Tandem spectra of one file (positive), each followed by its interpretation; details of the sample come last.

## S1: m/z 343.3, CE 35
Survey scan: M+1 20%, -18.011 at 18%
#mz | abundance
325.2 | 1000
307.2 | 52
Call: Best ion formula, uncertain: C20H39O2S+. This spectrum alone may not be enough to confirm it. It comes off at 74.6 min.

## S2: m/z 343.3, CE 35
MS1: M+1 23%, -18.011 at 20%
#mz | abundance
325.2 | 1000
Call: Best ion formula, uncertain: C20H39O2S+. This spectrum alone may not be enough to confirm it. It comes off at 75.1 min.

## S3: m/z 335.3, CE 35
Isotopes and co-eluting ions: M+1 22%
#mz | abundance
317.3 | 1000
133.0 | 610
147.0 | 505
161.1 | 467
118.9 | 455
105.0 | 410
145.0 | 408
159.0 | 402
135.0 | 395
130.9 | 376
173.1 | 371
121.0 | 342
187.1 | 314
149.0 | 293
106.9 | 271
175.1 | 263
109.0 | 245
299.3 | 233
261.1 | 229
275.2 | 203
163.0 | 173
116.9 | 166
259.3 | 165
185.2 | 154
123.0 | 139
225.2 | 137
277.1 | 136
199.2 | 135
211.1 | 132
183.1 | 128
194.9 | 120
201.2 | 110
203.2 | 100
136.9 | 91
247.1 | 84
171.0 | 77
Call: Best ion formula, uncertain: C21H35O3+. This spectrum alone may not be enough to confirm it. It comes off at 75.1 min.

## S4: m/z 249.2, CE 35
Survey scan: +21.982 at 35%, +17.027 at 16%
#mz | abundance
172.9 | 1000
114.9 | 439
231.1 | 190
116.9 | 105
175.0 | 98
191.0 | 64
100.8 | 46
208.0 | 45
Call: Best ion formula, uncertain: C13H29O4+. This spectrum alone may not be enough to confirm it. It comes off at 75.4 min.

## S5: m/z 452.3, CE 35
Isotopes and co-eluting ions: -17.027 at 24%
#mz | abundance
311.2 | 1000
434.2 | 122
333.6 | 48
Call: Best ion formula, uncertain: C21H43NO7P+. This spectrum alone may not be enough to confirm it. Confidence 0.78. It comes off at 75.4 min.

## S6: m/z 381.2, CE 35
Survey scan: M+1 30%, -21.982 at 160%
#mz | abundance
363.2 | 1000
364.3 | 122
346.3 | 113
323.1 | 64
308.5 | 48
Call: Best ion formula, uncertain: C25H33O3+. This spectrum alone may not be enough to confirm it. Confidence 0.63. It comes off at 75.7 min.

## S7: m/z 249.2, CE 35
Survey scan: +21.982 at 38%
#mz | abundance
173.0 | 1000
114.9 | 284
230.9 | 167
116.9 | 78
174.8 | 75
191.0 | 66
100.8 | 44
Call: Best ion formula, uncertain: C13H29O4+. This spectrum alone may not be enough to confirm it. It comes off at 75.8 min.

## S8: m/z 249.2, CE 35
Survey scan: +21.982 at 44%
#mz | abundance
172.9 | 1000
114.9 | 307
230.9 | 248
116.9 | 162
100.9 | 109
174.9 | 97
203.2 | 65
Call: Best ion formula, uncertain: C13H29O4+. This spectrum alone may not be enough to confirm it. It comes off at 76.9 min.

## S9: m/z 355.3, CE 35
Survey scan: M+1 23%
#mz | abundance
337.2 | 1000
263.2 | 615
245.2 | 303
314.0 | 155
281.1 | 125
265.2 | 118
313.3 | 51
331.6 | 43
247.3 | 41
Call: Best ion formula, uncertain: C21H39O4+. This spectrum alone may not be enough to confirm it. It comes off at 77.6 min.

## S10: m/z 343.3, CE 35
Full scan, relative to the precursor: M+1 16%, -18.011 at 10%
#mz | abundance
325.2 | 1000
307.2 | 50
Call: Best ion formula, uncertain: C20H39O2S+. This spectrum alone may not be enough to confirm it. It comes off at 77.9 min.

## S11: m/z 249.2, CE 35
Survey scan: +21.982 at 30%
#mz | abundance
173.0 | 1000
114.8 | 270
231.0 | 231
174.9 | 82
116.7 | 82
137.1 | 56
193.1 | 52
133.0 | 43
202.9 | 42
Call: Best ion formula, uncertain: C13H29O4+. This spectrum alone may not be enough to confirm it. It comes off at 78.1 min.

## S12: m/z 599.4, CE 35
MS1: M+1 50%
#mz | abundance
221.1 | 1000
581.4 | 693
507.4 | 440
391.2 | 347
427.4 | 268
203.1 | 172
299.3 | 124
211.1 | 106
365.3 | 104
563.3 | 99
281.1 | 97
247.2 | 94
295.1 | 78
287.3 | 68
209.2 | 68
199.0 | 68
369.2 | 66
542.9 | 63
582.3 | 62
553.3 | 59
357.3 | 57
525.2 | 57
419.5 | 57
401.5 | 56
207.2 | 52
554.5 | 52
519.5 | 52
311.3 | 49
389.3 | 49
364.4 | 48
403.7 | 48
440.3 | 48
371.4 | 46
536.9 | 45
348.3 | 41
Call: Best ion formula, uncertain: C40H55O4+. This spectrum alone may not be enough to confirm it. Confidence 0.74. It comes off at 78.7 min.

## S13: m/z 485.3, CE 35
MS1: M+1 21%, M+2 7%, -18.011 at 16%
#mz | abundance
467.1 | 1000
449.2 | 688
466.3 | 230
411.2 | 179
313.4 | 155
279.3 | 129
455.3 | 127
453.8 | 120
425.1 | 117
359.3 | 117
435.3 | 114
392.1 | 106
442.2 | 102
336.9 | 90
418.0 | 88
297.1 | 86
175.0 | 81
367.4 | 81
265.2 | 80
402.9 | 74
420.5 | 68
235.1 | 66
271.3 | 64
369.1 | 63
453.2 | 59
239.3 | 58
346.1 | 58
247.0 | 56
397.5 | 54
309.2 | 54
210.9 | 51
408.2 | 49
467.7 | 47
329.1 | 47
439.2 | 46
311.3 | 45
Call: Best ion formula, uncertain: C22H46O9P+. This spectrum alone may not be enough to confirm it. It comes off at 80.0 min.

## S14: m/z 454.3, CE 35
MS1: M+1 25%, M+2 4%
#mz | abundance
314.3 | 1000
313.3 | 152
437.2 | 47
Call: Best ion formula, uncertain: C21H45NO7P+. This spectrum alone may not be enough to confirm it. It comes off at 82.3 min.

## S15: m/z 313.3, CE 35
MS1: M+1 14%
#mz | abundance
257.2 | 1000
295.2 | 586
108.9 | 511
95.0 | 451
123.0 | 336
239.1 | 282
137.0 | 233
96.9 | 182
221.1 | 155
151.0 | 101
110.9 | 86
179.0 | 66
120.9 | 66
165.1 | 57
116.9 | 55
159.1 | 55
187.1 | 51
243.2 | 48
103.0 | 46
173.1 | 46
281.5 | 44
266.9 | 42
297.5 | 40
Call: Best ion formula, uncertain: C19H37O3+. This spectrum alone may not be enough to confirm it. It comes off at 82.4 min.

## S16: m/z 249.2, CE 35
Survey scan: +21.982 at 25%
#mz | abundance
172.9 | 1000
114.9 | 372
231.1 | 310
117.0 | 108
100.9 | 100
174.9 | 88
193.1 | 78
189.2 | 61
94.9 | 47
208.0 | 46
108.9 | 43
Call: Best ion formula, uncertain: C13H29O4+. This spectrum alone may not be enough to confirm it. It comes off at 82.9 min.

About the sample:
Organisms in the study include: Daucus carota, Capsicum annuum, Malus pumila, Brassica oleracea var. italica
Instrument: LTQ-FT (Thermo Fisher Scientific)
Run details: isolate: KDRI2022_SE62_KP014; organism: Cucurbita maxima; tissue: fruit
Title: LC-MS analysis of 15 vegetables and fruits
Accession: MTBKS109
